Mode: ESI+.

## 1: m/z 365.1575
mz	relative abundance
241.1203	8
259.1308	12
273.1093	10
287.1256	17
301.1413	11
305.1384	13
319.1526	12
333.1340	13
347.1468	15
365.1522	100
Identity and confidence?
Precursor loses H2O to 347.1468, CH2O2 + H2O to 301.1413. RT = 340 s

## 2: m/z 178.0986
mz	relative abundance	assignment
55.0537	1	C4H7+
83.0847	8	C6H11+ (loss of C2H6ClNO)
86.0592	2	C4H8NO+ (loss of C4H9Cl)
97.1003	15	C7H13+ (loss of CH4ClNO)
100.0748	2	C5H10NO+ (loss of C3H7Cl)
100.1112	2	C6H14N+ (loss of C2H3ClO)
107.0845	2
125.0951	12
142.1216	6	C8H16NO+ (loss of HCl)
178.0977	100	C8H17ClNO+ precursor
Which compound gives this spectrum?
[M+H]+ of C8H16ClNO; best candidate, uncertain: 8-chlorooctanamide, NC(=O)CCCCCCCCl. Likely class: Fatty Acyls. RT = 345 s.
Candidates for C8H16ClNO [M+H]+, with the chance of each: 0.64 8-chlorooctanamide, NC(=O)CCCCCCCCl; 0.36 something else

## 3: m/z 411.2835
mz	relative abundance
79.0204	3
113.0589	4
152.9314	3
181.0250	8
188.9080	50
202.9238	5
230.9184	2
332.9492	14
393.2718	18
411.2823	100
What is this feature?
Ion formula C22H39N2O5+; adduct and structure open. A better scan would help confirm this. RT = 345 s

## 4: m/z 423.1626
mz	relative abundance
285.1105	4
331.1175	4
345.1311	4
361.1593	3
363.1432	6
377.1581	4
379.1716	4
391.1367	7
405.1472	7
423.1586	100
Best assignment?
Precursor loses CO2 to 379.1716. RT = 347 s

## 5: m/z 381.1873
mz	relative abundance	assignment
131.0693	5	C6H11O3+
131.1166	3
243.1001	2	C15H15O3+
261.1080	2	C13H18NaO4+
275.1234	2	C14H20NaO4+
303.1191	2
321.1285	2	C15H22NaO6+ (loss of C3H8O)
349.1237	2
363.1409	2
381.1842	100	C18H30NaO7+ precursor
Annotation?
Ion C18H30NaO7+, likely [M+Na]+ of C18H30O7; structure open. A better scan would help confirm this. RT = 352 s

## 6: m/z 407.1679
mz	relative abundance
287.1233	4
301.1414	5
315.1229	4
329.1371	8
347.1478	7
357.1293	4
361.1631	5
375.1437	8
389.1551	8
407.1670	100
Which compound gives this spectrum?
Ion C21H27O8+, likely [M+H]+ of C21H26O8; structure open. RT = 352 s

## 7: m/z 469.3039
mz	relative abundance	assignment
152.1062	1	C9H14NO+
285.1934	1	C18H25N2O+
303.2045	5	C18H27N2O2+
396.1330	1
437.1402	1
441.3068	2	C27H41N2O3+ (loss of CO)
451.2935	3
452.2993	1
469.3027	100	C28H41N2O4+ precursor
Identity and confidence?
Best ion formula, uncertain: C28H41N2O4+. RT = 357 s.
Candidates for C28H40N2O4 [M+H]+, with the chance of each: 0.11 c1cc(C2CCC3(CC2)OOC2(O3)C3CC4CC(C3)CC2C4)ccc1OCCN1CCNCC1; 0.89 something else

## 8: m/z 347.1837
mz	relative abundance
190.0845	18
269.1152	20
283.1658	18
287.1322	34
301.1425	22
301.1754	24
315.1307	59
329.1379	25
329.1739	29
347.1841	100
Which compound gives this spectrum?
Ion C20H27O5+, likely [M+H]+ of C20H26O5; structure open. RT = 359 s

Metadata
Source given for the study: environmental samples
MS platform: LTQ Orbitrap Elite
This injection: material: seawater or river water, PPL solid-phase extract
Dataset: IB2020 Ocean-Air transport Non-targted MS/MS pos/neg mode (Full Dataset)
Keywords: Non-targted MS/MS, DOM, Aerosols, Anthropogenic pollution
